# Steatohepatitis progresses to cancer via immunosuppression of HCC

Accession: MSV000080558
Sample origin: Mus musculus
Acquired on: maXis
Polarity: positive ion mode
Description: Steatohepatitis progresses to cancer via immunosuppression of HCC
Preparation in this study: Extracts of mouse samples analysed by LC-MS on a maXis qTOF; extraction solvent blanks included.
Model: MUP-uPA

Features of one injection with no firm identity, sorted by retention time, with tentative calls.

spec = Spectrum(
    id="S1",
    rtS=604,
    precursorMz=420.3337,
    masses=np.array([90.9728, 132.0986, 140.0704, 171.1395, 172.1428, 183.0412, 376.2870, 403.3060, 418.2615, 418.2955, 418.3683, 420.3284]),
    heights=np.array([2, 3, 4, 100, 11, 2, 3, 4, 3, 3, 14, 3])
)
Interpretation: [M+NH4]+ of C22H42O6; a weak lead is Triethylene glycol bis(2-ethylhexanoate), CCCCC(CC)C(=O)OCCOCCOCCOC(=O)C(CC)CCCC or something close to it. This scan alone may not settle the call. Estimated probability 0.69.
Structure candidates for C22H42O6 [M+NH4]+, most likely first: Triethylene glycol bis(2-ethylhexanoate), CCCCC(CC)C(=O)OCCOCCOCCOC(=O)C(CC)CCCC 27%; none of these 73%

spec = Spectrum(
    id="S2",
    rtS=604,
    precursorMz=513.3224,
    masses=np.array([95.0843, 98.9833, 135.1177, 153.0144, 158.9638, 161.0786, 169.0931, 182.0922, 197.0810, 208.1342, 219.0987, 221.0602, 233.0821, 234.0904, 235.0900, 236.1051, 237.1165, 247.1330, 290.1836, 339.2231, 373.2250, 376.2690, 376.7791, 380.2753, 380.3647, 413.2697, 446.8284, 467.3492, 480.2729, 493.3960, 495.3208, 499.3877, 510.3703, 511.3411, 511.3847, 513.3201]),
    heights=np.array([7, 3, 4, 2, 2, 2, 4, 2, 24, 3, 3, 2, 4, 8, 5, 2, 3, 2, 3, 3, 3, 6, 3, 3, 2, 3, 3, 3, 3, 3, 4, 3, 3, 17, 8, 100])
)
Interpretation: Tentative composition C29H46NaO6+. This scan alone may not settle the call.

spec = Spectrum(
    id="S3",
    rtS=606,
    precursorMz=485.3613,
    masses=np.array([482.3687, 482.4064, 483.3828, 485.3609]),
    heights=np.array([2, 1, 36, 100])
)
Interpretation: The ion is C29H50NaO4+. Another ion of the same compound would help confirm this.

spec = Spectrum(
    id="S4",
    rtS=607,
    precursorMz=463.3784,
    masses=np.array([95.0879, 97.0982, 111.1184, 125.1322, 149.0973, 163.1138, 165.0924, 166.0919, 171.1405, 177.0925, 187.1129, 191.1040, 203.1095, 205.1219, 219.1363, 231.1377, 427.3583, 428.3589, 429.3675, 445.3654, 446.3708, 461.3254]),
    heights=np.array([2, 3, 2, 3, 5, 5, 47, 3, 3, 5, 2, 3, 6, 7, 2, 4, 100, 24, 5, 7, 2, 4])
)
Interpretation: Mass differences fit 2 H2O to 427.3583. [M+H]+ of C29H50O4; a weak lead is Cc1c(C)c2c(c(C)c1O)CCC(C)(CCCC(C)CCCC(C)(O)CCCC(C)(C)O)O2 or something close to it. Likely class: Prenol lipids. Estimated probability 0.51.
Structure candidates for C29H50O4 [M+H]+, most likely first: Cc1c(C)c2c(c(C)c1O)CCC(C)(CCCC(C)CCCC(C)(O)CCCC(C)(C)O)O2 37%; CC1=C(C)C(=O)C(CCC(C)(O)CCCC(C)CCCC(C)CCCC(C)(C)O)=C(C)C1=O 10%; Cc1c(C)c2c(c(C)c1O)CCC(C)(CCCC(C)CC(O)CC(C)CCCC(C)(C)O)O2 9%; Cc1c(C)c2c(c(C)c1O)CC(O)C(C)(CCCC(C)CCCC(C)CCCC(C)CO)O2 (in silico) 4%; none of these 40%

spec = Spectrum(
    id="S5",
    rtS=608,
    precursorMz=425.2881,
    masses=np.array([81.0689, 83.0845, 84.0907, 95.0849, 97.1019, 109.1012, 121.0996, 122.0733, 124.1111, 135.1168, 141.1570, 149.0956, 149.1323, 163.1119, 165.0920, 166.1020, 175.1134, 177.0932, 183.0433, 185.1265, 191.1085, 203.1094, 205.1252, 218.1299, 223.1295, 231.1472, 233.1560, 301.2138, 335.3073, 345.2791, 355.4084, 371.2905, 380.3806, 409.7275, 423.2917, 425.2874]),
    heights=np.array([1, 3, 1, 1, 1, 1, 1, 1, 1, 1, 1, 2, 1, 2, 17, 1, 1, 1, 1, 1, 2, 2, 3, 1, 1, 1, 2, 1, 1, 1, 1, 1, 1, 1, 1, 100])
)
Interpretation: Small ions: 97.1019 C7H13+, 83.0845 C6H11+.

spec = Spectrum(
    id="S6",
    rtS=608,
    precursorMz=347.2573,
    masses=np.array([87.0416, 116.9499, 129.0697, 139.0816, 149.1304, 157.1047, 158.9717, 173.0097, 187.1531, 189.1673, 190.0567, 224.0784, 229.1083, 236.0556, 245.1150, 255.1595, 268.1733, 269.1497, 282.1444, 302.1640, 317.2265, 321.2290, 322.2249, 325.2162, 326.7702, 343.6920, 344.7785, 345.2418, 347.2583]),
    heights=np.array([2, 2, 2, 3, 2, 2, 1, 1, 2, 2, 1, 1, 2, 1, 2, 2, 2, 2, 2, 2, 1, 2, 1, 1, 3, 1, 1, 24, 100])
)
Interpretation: Tentative composition C20H36NaO3+. This scan alone may not settle the call.

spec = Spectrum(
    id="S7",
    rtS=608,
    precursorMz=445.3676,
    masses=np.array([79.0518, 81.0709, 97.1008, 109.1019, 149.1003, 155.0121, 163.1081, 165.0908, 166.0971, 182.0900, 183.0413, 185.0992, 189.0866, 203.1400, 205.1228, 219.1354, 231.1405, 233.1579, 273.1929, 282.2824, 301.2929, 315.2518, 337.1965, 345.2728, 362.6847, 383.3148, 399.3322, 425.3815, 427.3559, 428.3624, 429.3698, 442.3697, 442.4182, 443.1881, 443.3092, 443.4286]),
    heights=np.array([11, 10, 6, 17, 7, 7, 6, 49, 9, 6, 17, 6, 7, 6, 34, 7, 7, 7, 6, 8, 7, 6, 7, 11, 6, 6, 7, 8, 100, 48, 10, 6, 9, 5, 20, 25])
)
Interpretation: Mass differences fit H2O to 427.3559. The ion is C29H49O3+. This scan alone may not settle the call. Estimated probability 0.93.

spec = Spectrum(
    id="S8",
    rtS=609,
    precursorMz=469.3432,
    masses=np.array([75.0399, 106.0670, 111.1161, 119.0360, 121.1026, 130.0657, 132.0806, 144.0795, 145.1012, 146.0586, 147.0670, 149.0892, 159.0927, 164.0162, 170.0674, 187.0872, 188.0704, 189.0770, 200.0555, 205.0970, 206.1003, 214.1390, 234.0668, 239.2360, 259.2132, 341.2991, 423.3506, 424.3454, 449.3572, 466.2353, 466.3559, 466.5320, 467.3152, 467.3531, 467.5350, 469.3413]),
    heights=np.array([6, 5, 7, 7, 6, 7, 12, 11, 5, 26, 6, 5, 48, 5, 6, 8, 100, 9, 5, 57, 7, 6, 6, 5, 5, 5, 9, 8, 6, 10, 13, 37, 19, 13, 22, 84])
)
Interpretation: Fragment formulas: 205.0970 C11H13N2O2+, 188.0704 C11H10NO2+, 159.0927 C10H11N2+. Probably FA 18:1 amide of tryptophan, C29H44N2O3, as [M+H]+. Estimated probability 0.74.

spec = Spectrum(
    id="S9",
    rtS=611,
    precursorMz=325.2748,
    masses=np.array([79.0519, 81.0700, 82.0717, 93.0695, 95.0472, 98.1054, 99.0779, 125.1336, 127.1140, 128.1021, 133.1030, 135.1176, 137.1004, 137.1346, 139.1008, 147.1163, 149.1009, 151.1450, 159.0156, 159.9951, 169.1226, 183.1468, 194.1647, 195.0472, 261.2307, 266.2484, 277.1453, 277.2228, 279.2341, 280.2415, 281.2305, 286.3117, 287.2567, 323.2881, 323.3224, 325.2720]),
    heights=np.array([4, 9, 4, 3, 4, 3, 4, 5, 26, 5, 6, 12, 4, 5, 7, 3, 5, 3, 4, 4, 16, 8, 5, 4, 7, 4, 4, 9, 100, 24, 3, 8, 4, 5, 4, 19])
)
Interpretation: Mass differences fit C2H6O to 279.2341. Fragments: 279.2341 C18H31O2+, 169.1226 C10H17O2+, 135.1176 C10H15+, 127.1140 C8H15O+. Tentative composition C20H37O3+. Estimated probability 0.57.

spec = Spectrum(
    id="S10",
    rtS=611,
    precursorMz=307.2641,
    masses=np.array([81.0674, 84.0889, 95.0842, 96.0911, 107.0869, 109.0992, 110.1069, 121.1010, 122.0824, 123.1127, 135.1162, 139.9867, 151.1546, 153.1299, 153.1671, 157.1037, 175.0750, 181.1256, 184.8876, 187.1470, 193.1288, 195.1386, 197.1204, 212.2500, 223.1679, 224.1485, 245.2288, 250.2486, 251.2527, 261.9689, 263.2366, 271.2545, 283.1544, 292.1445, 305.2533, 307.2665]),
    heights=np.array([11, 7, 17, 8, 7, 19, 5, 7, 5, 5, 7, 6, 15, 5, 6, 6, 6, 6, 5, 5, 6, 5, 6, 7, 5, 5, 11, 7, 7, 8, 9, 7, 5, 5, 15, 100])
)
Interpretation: Tentative composition C20H35O2+.

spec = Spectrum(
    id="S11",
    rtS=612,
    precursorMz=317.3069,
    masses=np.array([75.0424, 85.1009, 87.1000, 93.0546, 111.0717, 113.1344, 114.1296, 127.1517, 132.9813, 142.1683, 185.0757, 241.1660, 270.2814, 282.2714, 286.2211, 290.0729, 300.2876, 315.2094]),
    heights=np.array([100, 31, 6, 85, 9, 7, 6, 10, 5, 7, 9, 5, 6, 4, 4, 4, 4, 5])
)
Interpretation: C19H41O3+; most likely C19H40O3 as [M+H]+. No structure assigned. This scan alone may not settle the call. Estimated probability 0.81.

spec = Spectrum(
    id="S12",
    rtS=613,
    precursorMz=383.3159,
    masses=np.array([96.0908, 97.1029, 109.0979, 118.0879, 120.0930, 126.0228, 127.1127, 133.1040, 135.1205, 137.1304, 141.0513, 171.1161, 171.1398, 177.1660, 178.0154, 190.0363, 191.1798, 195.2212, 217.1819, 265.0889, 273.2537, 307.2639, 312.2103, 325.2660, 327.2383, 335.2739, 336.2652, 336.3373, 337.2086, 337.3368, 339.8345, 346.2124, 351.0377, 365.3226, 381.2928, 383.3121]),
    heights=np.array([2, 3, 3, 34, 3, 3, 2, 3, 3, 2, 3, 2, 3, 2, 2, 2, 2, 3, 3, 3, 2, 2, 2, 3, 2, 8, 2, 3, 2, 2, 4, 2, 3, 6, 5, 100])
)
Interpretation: Tentative composition C23H43O4+. This scan alone may not settle the call.

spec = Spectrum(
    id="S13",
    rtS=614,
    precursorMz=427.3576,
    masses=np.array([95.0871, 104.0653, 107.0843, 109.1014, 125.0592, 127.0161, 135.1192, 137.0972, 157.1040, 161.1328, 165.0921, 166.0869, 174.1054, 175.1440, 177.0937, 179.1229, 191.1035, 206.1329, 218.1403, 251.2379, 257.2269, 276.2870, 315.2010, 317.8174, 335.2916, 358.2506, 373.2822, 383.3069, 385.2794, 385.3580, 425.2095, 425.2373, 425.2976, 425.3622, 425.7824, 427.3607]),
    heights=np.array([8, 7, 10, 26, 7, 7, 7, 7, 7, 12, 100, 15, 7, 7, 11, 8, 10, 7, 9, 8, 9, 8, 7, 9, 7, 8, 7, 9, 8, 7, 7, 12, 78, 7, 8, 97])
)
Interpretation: Fragments: 165.0921 C10H13O2+, 109.1014 C8H13+. Tentative composition C29H47O2+. Estimated probability 0.58.
Structure candidates for C29H46O2 [M+H]+, most likely first: CC(C)=CCCC(C)=CCCC(C)CCCC1(C)CCc2c(C)c(O)c(C)c(C)c2O1 22%; C=CC(C(C)CCC=C(C)CCCC(C)C)C1(C)CCc2c(C)c(O)c(C)c(C)c2O1 4%; Cc1c(C)c2c(c(C)c1O)CCC(C)(CCCC(C)CC=CC(C)C=CCC(C)C)O2 3%; none of these 71%

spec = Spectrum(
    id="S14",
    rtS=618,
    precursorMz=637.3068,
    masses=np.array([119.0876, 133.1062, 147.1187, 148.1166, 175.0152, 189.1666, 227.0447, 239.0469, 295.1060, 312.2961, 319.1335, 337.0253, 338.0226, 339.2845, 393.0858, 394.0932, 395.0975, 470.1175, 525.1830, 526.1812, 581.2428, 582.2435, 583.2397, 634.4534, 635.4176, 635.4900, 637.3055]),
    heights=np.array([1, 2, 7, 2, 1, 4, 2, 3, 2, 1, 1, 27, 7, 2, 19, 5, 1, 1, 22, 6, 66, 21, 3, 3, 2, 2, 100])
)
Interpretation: Mass differences fit C4H8 to 581.2428. Tentative composition C33H51O8P2+. Estimated probability 0.58.
Structure candidates for C33H50O8P2 [M+H]+, most likely first: CC(C)(C)c1ccc(OP2(=O)OCC3(CO2)COP(=O)(Oc2ccc(C(C)(C)C)cc2C(C)(C)C)OC3)c(C(C)(C)C)c1 47%; none of these 53%

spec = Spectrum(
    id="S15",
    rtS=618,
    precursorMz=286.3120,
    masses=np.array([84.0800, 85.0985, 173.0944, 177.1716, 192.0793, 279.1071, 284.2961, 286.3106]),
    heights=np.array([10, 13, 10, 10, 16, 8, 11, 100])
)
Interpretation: Tentative composition C18H40NO+. This scan alone may not settle the call.

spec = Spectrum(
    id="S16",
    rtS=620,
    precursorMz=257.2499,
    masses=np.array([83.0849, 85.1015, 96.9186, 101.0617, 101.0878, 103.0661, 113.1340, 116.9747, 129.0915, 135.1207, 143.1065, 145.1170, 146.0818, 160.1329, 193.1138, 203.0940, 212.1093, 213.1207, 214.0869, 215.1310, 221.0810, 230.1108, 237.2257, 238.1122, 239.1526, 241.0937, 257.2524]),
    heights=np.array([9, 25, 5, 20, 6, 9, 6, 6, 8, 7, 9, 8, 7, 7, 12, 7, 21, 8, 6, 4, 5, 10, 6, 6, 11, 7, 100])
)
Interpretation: Small ions: 101.0617 C5H9O2+, 85.1015 C6H13+, 83.0849 C6H11+.
